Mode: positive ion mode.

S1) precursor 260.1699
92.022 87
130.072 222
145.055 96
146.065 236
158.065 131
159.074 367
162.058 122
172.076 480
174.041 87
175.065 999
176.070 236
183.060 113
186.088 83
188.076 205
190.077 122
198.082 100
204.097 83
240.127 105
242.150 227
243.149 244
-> Probably not a sample metabolite as such: calcium adduct ion, CaC15H26N+. A better scan would help confirm this. Retention time: 175 s.

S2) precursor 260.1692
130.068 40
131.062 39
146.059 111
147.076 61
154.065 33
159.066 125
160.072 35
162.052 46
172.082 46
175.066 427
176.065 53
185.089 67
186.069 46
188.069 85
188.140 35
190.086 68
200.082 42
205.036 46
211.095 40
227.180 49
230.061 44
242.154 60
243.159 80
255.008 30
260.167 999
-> Probably not a sample metabolite as such: calcium adduct ion, CaC15H26N+. A better scan would help confirm this. Retention time: 177 s.

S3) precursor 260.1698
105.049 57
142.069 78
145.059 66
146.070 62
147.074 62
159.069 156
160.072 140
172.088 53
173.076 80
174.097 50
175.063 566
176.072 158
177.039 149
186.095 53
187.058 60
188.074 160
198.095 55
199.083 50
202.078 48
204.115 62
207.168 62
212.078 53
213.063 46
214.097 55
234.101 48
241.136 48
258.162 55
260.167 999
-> Probably not a sample metabolite as such: calcium adduct ion, CaC15H26N+. A better scan would help confirm this. Retention time: 171 s.

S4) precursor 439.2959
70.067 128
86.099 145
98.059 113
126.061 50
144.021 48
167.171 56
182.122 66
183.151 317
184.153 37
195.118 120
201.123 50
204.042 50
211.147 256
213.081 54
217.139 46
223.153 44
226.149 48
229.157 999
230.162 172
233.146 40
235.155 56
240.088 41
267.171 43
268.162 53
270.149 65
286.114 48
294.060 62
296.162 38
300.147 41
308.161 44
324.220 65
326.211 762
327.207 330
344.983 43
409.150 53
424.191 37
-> Likely formula C22H38N4O5 ([M+H]+, ion C22H39N4O5+). A better scan would help confirm this. Retention time: 170 s.
Peaks: 327.207 C20H27N2O2+; 308.161 C15H22N3O4+; 240.088 C11H14NO5+; 211.147 C16H19+; 201.123 C9H17N2O3+; 195.118 C15H15+; 98.059 C5H8NO+; 70.067 C4H8N+

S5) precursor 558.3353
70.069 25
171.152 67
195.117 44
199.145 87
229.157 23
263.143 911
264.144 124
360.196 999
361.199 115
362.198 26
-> Likely CC(C)C(N)C(=O)NC(C(=O)N1CCCC1C(=O)N1CCCC1C(=O)NC(Cc1ccccc1)C(=O)O)C(C)C or a close isomer (C29H43N5O6, [M+H]+). Class: Polypeptides. Retention time: 164 s.
Peaks: 360.196 C19H26N3O4+; 263.143 C19H19O+; 199.145 C10H19N2O2+; 195.117 C15H15+
Structure candidates for C29H43N5O6 [M+H]+, most likely first: CC(C)C(N)C(=O)NC(C(=O)N1CCCC1C(=O)N1CCCC1C(=O)NC(Cc1ccccc1)C(=O)O)C(C)C: 78%; something else: 22%

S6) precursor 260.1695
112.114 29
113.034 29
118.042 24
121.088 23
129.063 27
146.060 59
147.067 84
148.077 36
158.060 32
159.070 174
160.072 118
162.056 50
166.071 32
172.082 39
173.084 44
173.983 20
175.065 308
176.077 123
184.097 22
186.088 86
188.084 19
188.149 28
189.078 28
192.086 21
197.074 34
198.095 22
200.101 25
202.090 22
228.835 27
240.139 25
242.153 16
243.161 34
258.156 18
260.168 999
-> Probably not a sample metabolite as such: calcium adduct ion, CaC15H26N+. A better scan would help confirm this. Retention time: 179 s.

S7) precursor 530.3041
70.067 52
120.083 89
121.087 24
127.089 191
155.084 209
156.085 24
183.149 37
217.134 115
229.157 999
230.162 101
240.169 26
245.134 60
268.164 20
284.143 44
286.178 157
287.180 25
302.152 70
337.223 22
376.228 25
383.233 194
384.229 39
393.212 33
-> Tentatively CCC(C)C(NC(=O)C1CCCN1C(=O)CNC(=O)C1CCCN1C(=O)C(N)Cc1ccccc1)C(=O)O or a related isomer (C27H39N5O6, [M+H]+). Class: Polypeptides. Retention time: 168 s.
Peaks: 302.152 C16H20N3O3+; 245.134 C19H17+; 217.134 C13H17N2O+; 155.084 C12H11+; 70.067 C4H8N+
Structure candidates for C27H39N5O6 [M+H]+, most likely first: CCC(C)C(NC(=O)C1CCCN1C(=O)CNC(=O)C1CCCN1C(=O)C(N)Cc1ccccc1)C(=O)O: 36%; CC(C)CC(NC(=O)C1CCCN1C(=O)CNC(=O)C1CCCN1C(=O)C(N)Cc1ccccc1)C(=O)O (in silico): 8%; CCC(C)C(NC(=O)C1CCCN1C(=O)C(Cc1ccccc1)NC(=O)C1CCCN1C(=O)CN)C(=O)O: 4%; something else: 52%

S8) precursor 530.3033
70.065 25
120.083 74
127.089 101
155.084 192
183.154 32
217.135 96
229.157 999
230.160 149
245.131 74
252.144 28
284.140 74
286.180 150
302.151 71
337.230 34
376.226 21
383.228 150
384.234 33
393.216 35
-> Tentatively CCC(C)C(NC(=O)C1CCCN1C(=O)CNC(=O)C1CCCN1C(=O)C(N)Cc1ccccc1)C(=O)O or a related isomer (C27H39N5O6, [M+H]+). Class: Polypeptides. Retention time: 164 s.
Peaks: 383.228 C18H31N4O5+; 302.151 C16H20N3O3+; 286.180 C18H24NO2+; 245.131 C19H17+; 217.135 C13H17N2O+; 155.084 C12H11+
Structure candidates for C27H39N5O6 [M+H]+, most likely first: CCC(C)C(NC(=O)C1CCCN1C(=O)CNC(=O)C1CCCN1C(=O)C(N)Cc1ccccc1)C(=O)O: 36%; CC(C)CC(NC(=O)C1CCCN1C(=O)CNC(=O)C1CCCN1C(=O)C(N)Cc1ccccc1)C(=O)O (in silico): 8%; CCC(C)C(NC(=O)C1CCCN1C(=O)C(Cc1ccccc1)NC(=O)C1CCCN1C(=O)CN)C(=O)O: 4%; something else: 52%

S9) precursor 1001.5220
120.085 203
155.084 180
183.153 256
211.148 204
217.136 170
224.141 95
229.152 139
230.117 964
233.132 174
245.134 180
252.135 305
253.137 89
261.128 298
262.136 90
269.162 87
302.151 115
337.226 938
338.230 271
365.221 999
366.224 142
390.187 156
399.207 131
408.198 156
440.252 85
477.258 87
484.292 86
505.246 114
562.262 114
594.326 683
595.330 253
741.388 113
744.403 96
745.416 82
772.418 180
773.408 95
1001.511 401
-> Likely formula C50H68N10O12 ([M+H]+, ion C50H69N10O12+). Class: Carboxylic acids and derivatives. A better scan would help confirm this. Retention time: 171 s.
Peaks: 1001.511 C50H69N10O12+ precursor; 252.135 C12H18N3O3+; 233.132 C18H17+; 217.136 C13H17N2O+; 211.148 C16H19+; 155.084 C12H11+

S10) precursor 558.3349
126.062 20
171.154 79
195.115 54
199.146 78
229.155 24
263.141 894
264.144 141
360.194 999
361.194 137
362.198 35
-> Likely CC(C)C(N)C(=O)NC(C(=O)N1CCCC1C(=O)N1CCCC1C(=O)NC(Cc1ccccc1)C(=O)O)C(C)C or a close isomer (C29H43N5O6, [M+H]+). Class: Polypeptides. Retention time: 163 s.
Peaks: 360.194 C19H26N3O4+
Structure candidates for C29H43N5O6 [M+H]+, most likely first: CC(C)C(N)C(=O)NC(C(=O)N1CCCC1C(=O)N1CCCC1C(=O)NC(Cc1ccccc1)C(=O)O)C(C)C: 78%; something else: 22%

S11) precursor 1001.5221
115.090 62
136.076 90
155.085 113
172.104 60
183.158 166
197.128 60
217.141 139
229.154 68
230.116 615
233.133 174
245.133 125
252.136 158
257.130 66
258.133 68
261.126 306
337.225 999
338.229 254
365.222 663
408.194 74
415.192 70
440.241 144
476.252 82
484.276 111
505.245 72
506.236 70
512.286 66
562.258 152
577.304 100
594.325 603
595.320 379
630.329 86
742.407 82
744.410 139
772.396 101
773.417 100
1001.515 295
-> Tentative composition C50H69N10O12+. A better scan would help confirm this. Retention time: 175 s.
Peaks: 1001.515 C50H69N10O12+ precursor; 233.133 C18H17+; 155.085 C12H11+; 136.076 C8H10NO+
Structure candidates for C50H68N10O12 [M+H]+, most likely first: CCC(C)C(NC(=O)C1CCCN1C(=O)CNC(=O)C1CCCN1C(=O)C(Cc1ccccc1)NC(=O)C1CCCN1C(=O)C(N)Cc1ccc(O)cc1)C(=O)N1CCCC1C(=O)NC(CC(N)=O)C(=O)O: 19%; something else: 81%

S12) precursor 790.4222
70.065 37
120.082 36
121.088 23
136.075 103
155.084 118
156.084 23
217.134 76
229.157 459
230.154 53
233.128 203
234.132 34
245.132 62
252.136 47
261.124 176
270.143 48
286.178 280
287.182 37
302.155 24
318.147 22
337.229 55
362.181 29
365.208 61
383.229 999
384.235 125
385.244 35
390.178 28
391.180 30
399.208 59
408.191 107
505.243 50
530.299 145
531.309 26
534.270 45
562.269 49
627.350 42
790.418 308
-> Tentatively CCC(C)C(NC(=O)C1CCCN1C(=O)CNC(=O)C1CCCN1C(=O)C(Cc1ccccc1)NC(=O)C1CCCN1C(=O)C(N)Cc1ccc(O)cc1)C(=O)O or a related isomer (C41H55N7O9, [M+H]+). A better scan would help confirm this. Retention time: 179 s.
Peaks: 790.418 C41H56N7O9+ precursor; 337.229 C22H29N2O+; 245.132 C19H17+; 233.128 C13H17N2O2+; 230.154 C15H20NO+; 217.134 C13H17N2O+; 155.084 C12H11+; 136.075 C8H10NO+
Structure candidates for C41H55N7O9 [M+H]+, most likely first: CCC(C)C(NC(=O)C1CCCN1C(=O)CNC(=O)C1CCCN1C(=O)C(Cc1ccccc1)NC(=O)C1CCCN1C(=O)C(N)Cc1ccc(O)cc1)C(=O)O: 63%; something else: 37%

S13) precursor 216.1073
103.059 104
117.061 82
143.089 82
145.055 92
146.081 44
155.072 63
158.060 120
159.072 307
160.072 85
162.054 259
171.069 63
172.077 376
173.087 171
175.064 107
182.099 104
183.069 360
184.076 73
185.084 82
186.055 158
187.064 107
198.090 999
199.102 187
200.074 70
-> Probably not a sample metabolite as such: calcium adduct ion, CaC12H18N+. A better scan would help confirm this. Retention time: 175 s.

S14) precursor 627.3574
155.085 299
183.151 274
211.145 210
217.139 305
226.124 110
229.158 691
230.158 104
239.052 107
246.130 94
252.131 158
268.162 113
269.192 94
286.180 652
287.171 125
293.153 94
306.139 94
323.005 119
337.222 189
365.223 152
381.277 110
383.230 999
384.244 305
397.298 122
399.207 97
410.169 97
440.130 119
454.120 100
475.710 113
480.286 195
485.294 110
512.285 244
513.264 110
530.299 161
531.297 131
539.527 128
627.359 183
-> Tentatively Isoleucine, L-prolyl-phenylalanyl-prolylglycyl-prolyl-, CCC(C)C(NC(=O)C1CCCN1C(=O)CNC(=O)C1CCCN1C(=O)C(Cc1ccccc1)NC(=O)C1CCCN1)C(=O)O or a related isomer (C32H46N6O7, [M+H]+). A better scan would help confirm this. Retention time: 175 s.
Peaks: 530.299 C27H40N5O6+ loss of C5H7NO; 512.285 C27H38N5O5+; 399.207 C21H27N4O4+; 365.223 C23H29N2O2+; 306.139 C10H20N5O6+; 287.171 C12H23N4O4+; 286.180 C18H24NO2+; 268.162 C8H22N5O5+; 252.131 C7H18N5O5+; 246.130 C18H16N+; 229.158 C16H21O+; 226.124 C15H16NO+; 217.139 C7H17N6O2+; 211.145 C11H19N2O2+; 183.151 C10H19N2O+; 155.085 C12H11+
Structure candidates for C32H46N6O7 [M+H]+, most likely first: Isoleucine, L-prolyl-phenylalanyl-prolylglycyl-prolyl-, CCC(C)C(NC(=O)C1CCCN1C(=O)CNC(=O)C1CCCN1C(=O)C(Cc1ccccc1)NC(=O)C1CCCN1)C(=O)O: 62%; something else: 38%

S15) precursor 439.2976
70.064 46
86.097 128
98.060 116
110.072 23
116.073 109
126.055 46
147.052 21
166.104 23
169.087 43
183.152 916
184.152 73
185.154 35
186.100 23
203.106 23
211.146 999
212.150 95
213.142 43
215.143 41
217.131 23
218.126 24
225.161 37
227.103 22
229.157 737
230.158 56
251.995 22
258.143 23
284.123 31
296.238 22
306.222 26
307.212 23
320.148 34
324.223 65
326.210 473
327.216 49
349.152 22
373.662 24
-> Tentative composition C22H39N4O5+. A better scan would help confirm this. Retention time: 164 s.
Peaks: 215.143 C15H19O+; 169.087 C9H13O3+; 126.055 C6H8NO2+; 98.060 C5H8NO+; 86.097 C5H12N+; 70.064 C4H8N+

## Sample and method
Organism or sample type: Pseudomonas aeruginosa
MS platform: microTOF LC
Sample: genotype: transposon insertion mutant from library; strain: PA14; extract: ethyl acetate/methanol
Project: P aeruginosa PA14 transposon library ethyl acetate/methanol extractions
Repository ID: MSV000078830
